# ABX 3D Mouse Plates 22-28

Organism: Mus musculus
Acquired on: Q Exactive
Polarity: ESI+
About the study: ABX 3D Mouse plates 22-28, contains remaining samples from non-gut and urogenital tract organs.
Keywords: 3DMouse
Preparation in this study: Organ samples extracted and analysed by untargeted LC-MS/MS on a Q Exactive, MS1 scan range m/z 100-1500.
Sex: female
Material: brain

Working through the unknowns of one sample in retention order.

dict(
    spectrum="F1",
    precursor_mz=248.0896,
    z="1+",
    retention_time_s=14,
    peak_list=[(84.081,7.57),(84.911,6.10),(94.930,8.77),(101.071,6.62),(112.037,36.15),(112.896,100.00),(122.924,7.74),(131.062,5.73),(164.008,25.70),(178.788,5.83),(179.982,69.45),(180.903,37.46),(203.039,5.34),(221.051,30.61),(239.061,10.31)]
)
Small ions: 101.071 C4H9N2O+, 84.081 C5H10N+.

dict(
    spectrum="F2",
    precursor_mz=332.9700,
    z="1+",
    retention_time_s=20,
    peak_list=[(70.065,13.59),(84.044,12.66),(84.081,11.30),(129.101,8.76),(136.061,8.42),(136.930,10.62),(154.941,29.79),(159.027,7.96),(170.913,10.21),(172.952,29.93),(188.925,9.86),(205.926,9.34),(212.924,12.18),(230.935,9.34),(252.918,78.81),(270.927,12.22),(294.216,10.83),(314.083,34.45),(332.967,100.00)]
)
Small ions: 84.081 C5H10N+, 84.044 C4H6NO+, 70.065 C4H8N+. Possible markers: 84.044 (glutamate or glutamine fragment), 70.065 (proline immonium).

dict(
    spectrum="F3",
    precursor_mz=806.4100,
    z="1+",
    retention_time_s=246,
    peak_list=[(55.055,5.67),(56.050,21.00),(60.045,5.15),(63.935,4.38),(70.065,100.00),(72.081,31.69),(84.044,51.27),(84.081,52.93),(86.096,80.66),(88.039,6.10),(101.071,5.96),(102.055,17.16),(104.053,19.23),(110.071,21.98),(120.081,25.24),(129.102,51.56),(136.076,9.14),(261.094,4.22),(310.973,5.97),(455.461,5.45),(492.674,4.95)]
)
Small ions: 136.076 C8H10NO+, 129.102 C6H13N2O+, 120.081 C8H10N+, 110.071 C5H8N3+, 102.055 C4H8NO2+, 101.071 C4H9N2O+, 88.039 C3H6NO2+, 86.096 C5H12N+, 84.081 C5H10N+, 84.044 C4H6NO+, 72.081 C4H10N+, 70.065 C4H8N+, 56.050 C3H6N+. Possible markers: 120.081 (phenylalanine immonium), 110.071 (histidine immonium), 86.096 (leucine or isoleucine immonium).

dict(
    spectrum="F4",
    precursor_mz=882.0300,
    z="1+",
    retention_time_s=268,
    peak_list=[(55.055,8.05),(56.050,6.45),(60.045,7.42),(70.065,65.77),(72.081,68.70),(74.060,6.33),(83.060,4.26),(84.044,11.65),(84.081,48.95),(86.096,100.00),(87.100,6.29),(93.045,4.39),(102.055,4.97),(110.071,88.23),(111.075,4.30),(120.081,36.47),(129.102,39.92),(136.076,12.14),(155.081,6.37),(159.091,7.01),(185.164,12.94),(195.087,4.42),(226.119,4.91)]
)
Small ions: 159.091 C10H11N2+, 136.076 C8H10NO+, 129.102 C6H13N2O+, 120.081 C8H10N+, 110.071 C5H8N3+, 86.096 C5H12N+, 84.081 C5H10N+, 84.044 C4H6NO+, 74.060 C3H8NO+, 72.081 C4H10N+, 70.065 C4H8N+, 60.045 C2H6NO+, 56.050 C3H6N+, 55.055 C4H7+. Possible markers: 120.081 (phenylalanine immonium), 110.071 (histidine immonium), 86.096 (leucine or isoleucine immonium).

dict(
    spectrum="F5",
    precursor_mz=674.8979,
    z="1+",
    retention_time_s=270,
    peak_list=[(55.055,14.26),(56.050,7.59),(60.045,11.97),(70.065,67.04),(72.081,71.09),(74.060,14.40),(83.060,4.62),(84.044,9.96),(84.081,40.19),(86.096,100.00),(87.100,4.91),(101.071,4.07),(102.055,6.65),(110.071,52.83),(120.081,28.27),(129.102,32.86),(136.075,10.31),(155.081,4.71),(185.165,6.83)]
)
Small ions: 136.075 C8H10NO+, 129.102 C6H13N2O+, 120.081 C8H10N+, 110.071 C5H8N3+, 102.055 C4H8NO2+, 86.096 C5H12N+, 84.081 C5H10N+, 84.044 C4H6NO+, 74.060 C3H8NO+, 72.081 C4H10N+, 70.065 C4H8N+, 60.045 C2H6NO+, 56.050 C3H6N+, 55.055 C4H7+. Possible markers: 120.081 (phenylalanine immonium), 110.071 (histidine immonium), 86.096 (leucine or isoleucine immonium).

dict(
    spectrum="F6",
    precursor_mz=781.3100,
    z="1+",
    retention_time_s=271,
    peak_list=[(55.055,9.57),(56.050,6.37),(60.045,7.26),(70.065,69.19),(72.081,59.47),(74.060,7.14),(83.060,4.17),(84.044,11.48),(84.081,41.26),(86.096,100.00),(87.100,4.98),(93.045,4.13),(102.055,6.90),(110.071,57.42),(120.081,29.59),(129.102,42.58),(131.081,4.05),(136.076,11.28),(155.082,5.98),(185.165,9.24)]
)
Small ions: 155.082 C7H11N2O2+, 136.076 C8H10NO+, 129.102 C6H13N2O+, 120.081 C8H10N+, 110.071 C5H8N3+, 102.055 C4H8NO2+, 86.096 C5H12N+, 84.081 C5H10N+, 84.044 C4H6NO+, 74.060 C3H8NO+, 72.081 C4H10N+, 70.065 C4H8N+, 60.045 C2H6NO+, 56.050 C3H6N+, 55.055 C4H7+. Possible markers: 120.081 (phenylalanine immonium), 110.071 (histidine immonium), 86.096 (leucine or isoleucine immonium).

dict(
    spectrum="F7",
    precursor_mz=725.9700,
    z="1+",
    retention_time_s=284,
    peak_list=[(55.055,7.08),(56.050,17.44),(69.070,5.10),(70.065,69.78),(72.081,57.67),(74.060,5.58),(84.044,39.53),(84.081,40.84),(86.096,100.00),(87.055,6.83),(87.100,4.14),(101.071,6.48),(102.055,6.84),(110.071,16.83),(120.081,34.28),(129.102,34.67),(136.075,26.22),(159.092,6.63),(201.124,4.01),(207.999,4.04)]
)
Small ions: 159.092 C10H11N2+, 136.075 C8H10NO+, 129.102 C6H13N2O+, 120.081 C8H10N+, 110.071 C5H8N3+, 102.055 C4H8NO2+, 101.071 C4H9N2O+, 87.055 C3H7N2O+, 86.096 C5H12N+, 84.081 C5H10N+, 84.044 C4H6NO+, 74.060 C3H8NO+, 72.081 C4H10N+, 70.065 C4H8N+, 69.070 C5H9+, 56.050 C3H6N+, 55.055 C4H7+. Possible markers: 136.075 (tyrosine immonium), 120.081 (phenylalanine immonium), 110.071 (histidine immonium).

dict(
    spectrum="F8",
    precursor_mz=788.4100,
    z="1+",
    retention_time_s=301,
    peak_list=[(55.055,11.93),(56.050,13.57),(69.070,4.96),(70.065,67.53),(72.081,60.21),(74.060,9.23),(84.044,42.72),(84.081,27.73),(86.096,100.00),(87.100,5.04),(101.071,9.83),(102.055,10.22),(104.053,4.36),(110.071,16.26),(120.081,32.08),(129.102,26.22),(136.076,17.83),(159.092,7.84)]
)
Small ions: 159.092 C10H11N2+, 136.076 C8H10NO+, 129.102 C6H13N2O+, 120.081 C8H10N+, 110.071 C5H8N3+, 102.055 C4H8NO2+, 101.071 C4H9N2O+, 86.096 C5H12N+, 84.081 C5H10N+, 84.044 C4H6NO+, 74.060 C3H8NO+, 72.081 C4H10N+, 70.065 C4H8N+, 56.050 C3H6N+, 55.055 C4H7+. Possible markers: 136.076 (tyrosine immonium), 120.081 (phenylalanine immonium), 110.071 (histidine immonium).

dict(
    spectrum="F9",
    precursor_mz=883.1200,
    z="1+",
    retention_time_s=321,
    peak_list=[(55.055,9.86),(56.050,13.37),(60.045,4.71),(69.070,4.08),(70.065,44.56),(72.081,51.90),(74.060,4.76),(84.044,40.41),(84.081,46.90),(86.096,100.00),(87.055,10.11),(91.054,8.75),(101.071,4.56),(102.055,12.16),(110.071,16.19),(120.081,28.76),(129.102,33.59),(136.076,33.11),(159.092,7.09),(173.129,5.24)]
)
Small ions: 159.092 C10H11N2+, 136.076 C8H10NO+, 129.102 C6H13N2O+, 120.081 C8H10N+, 110.071 C5H8N3+, 102.055 C4H8NO2+, 91.054 C7H7+, 87.055 C3H7N2O+, 86.096 C5H12N+, 84.081 C5H10N+, 84.044 C4H6NO+, 72.081 C4H10N+, 70.065 C4H8N+. Possible markers: 136.076 (tyrosine immonium), 120.081 (phenylalanine immonium), 110.071 (histidine immonium).

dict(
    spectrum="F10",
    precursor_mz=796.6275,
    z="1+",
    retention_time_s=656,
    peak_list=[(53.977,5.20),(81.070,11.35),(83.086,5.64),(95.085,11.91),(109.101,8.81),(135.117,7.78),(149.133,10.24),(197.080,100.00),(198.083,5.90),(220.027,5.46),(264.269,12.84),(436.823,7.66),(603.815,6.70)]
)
Small ions: 149.133 C11H17+, 135.117 C10H15+, 109.101 C8H13+, 95.085 C7H11+, 83.086 C6H11+, 81.070 C6H9+.
